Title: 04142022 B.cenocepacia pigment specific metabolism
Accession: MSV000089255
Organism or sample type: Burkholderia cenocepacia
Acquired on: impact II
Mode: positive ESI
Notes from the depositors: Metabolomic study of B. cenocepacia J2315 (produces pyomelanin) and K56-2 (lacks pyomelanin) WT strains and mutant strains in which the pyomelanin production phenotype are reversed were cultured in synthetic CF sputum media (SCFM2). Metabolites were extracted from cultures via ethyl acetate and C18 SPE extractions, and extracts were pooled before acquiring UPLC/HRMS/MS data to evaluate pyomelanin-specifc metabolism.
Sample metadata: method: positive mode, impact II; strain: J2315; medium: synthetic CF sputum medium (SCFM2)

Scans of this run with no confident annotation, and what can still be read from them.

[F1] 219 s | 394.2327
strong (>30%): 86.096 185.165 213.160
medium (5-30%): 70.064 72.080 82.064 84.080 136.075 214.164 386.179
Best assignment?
Ion formula probably C20H32N3O5+. This ion alone may not settle the call. Confidence 0.70.
Assigned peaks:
213.160 = C11H21N2O2+
185.165 = C10H21N2O+
136.075 = C8H10NO+
86.096 = C5H12N+
84.080 = C5H10N+
82.064 = C5H8N+
72.080 = C4H10N+
70.064 = C4H8N+

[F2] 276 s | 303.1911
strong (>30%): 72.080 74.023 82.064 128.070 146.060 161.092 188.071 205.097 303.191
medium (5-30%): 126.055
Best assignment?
The ion is C14H27N2O5+. Class: Carboxylic acids and derivatives. This scan alone may not settle the call. Confidence 0.92.
Assigned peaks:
303.191 = C14H27N2O5+ precursor
205.097 = C11H13N2O2+ loss of C3H14O3
161.092 = C6H13N2O3+
146.060 = C9H8NO+
128.070 = C6H10NO2+
126.055 = C6H8NO2+
82.064 = C5H8N+
74.023 = C2H4NO2+
72.080 = C4H10N+

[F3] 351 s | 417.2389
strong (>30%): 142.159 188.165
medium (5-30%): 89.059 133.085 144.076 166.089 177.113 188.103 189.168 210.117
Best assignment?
Low-mass fragments fit 142.159 C9H20N+, 89.059 C4H9O2+. Commonly read as 89.059 (polyethylene glycol unit), though other structures fit.

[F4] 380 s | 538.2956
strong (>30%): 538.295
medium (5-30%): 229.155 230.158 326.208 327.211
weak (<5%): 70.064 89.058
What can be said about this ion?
Low-mass fragments fit 89.058 C4H9O2+, 70.064 C4H8N+. Commonly read as 89.058 (polyethylene glycol unit), 70.064 (proline immonium), though other structures fit.

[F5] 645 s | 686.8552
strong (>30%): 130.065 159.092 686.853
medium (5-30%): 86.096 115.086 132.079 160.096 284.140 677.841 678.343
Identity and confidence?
Low-mass fragments fit 130.065 C9H8N+, 115.086 C5H11N2O+, 86.096 C5H12N+. Commonly read as 130.065 (indole methylene), though other structures fit.

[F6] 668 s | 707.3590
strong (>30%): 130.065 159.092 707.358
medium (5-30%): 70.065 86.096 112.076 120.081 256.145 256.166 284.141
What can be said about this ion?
Low-mass fragments fit 130.065 C9H8N+, 120.081 C8H10N+, 86.096 C5H12N+, 70.065 C4H8N+. Commonly read as 130.065 (indole methylene), 120.081 (phenylalanine immonium), 86.096 (leucine or isoleucine immonium), though other structures fit.

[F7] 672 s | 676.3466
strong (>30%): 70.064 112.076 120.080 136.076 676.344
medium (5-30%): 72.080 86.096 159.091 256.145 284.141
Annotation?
Low-mass fragments fit 120.080 C8H10N+, 86.096 C5H12N+, 72.080 C4H10N+, 70.064 C4H8N+. Commonly read as 120.080 (phenylalanine immonium), 86.096 (leucine or isoleucine immonium), 70.064 (proline immonium), though other structures fit.

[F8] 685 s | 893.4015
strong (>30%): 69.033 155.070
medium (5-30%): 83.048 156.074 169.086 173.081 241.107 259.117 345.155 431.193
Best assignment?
C41H65O21+; most likely C41H64O21 as [M+H]+. No structure assigned. This ion alone may not settle the call. Confidence 0.79.
Assigned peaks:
431.193 = C20H31O10+
345.155 = C16H25O8+
259.117 = C12H19O6+
241.107 = C12H17O5+
173.081 = C8H13O4+
169.086 = C9H13O3+
155.070 = C8H11O3+
83.048 = C5H7O+
69.033 = C4H5O+

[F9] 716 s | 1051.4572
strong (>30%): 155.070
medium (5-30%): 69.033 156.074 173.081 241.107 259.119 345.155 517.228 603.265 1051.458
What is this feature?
C48H75O25+; most likely C48H74O25 as [M+H]+. No structure assigned. Class: Carboxylic acids and derivatives. Confidence 0.80.
Assigned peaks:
1051.458 = C48H75O25+ precursor
603.265 = C28H43O14+
517.228 = C24H37O12+
345.155 = C16H25O8+
259.119 = C12H19O6+
241.107 = C12H17O5+
173.081 = C8H13O4+
155.070 = C8H11O3+
69.033 = C4H5O+
Structure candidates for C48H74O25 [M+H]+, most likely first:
CC(O)CC(=O)OC(C)CC(=O)OC(C)CC(=O)OC(C)CC(=O)OC(C)CC(=O)OC(C)CC(=O)OC(C)CC(=O)OC(C)CC(=O)OC(C)CC(=O)OC(C)CC(=O)OC(C)CC(=O)OC(C)CC(=O)O (in silico): 17%
none of these: 83%

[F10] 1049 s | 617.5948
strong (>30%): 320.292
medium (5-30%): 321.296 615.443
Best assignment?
The ion is C38H78N2NaO2+. Confidence 0.94.

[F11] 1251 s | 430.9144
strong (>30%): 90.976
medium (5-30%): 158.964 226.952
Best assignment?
Likely salt cluster ion: C6H6O12Na7+. Confidence 0.84.
